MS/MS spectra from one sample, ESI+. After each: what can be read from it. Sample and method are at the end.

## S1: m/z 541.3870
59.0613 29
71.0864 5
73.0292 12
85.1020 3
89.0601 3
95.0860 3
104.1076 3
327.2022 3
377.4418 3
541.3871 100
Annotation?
Fragments with one fitting formula: 104.1076 C5H14NO+, 95.0860 C7H11+, 89.0601 C4H9O2+, 85.1020 C6H13+, 73.0292 C3H5O2+, 71.0864 C5H11+, 59.0613 C2H7N2+. Eluted at 341 s.

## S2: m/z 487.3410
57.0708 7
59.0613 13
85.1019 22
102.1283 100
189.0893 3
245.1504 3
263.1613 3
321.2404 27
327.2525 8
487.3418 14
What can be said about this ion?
Fragments with one fitting formula: 102.1283 C6H16N+, 85.1019 C6H13+, 59.0613 C2H7N2+, 57.0708 C4H9+. Eluted at 339 s.

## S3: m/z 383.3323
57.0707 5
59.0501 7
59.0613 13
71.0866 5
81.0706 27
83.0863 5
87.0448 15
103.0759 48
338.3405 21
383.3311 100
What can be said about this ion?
Ion formula probably C27H43O+. The call may need more than this one scan. Eluted at 343 s.

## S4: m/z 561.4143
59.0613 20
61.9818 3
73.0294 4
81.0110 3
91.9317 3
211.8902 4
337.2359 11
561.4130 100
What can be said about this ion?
Fragments with one fitting formula: 73.0294 C3H5O2+, 59.0613 C2H7N2+. Eluted at 340 s.

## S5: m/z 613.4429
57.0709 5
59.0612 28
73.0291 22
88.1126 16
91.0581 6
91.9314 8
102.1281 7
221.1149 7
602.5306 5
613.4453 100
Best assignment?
Fragments with one fitting formula: 102.1281 C6H16N+, 88.1126 C5H14N+, 73.0291 C3H5O2+, 59.0612 C2H7N2+, 57.0709 C4H9+. Tentative formulas, best first: C33H61N2O8+, score 0.10. Eluted at 341 s.

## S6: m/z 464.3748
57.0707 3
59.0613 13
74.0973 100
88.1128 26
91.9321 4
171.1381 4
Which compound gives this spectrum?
Ion formula probably C28H50NO4+. This scan alone may not settle the call. (p = 0.83). Eluted at 338 s.
Peak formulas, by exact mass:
  m/z 88.1128 C5H14N+
  m/z 74.0973 C4H12N+

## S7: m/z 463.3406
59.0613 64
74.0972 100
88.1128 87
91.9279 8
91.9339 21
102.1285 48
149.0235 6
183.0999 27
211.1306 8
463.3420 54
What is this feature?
Fragments with one fitting formula: 102.1285 C6H16N+, 88.1128 C5H14N+, 74.0972 C4H12N+, 59.0613 C2H7N2+. Tentative formulas, best first: C23H47N2O7+, score 0.09. Eluted at 341 s.

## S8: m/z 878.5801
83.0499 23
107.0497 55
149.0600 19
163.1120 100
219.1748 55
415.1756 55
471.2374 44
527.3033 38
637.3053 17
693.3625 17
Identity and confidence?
Ion C52H80NO10+, likely [M+NH4]+ of C52H76O10; structure open. (p = 0.76). Eluted at 344 s.
Peak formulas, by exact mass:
  m/z 693.3625 C40H53O10+
  m/z 637.3053 C36H45O10+
  m/z 527.3033 C31H43O7+
  m/z 415.1756 C23H27O7+
  m/z 219.1748 C15H23O+
  m/z 163.1120 C11H15O+
  m/z 149.0600 C9H9O2+
  m/z 107.0497 C7H7O+
  m/z 83.0499 C5H7O+

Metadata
Organism or sample type: Homo sapiens
Mass spectrometer: Q-Exactive
Study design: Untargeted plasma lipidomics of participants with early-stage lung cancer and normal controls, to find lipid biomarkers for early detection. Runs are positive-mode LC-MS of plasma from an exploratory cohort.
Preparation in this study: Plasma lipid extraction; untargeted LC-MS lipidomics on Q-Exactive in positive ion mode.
Material: plasma
Clinical group: early-stage lung cancer
Method: positive mode LC-MS, Q-Exactive
Project: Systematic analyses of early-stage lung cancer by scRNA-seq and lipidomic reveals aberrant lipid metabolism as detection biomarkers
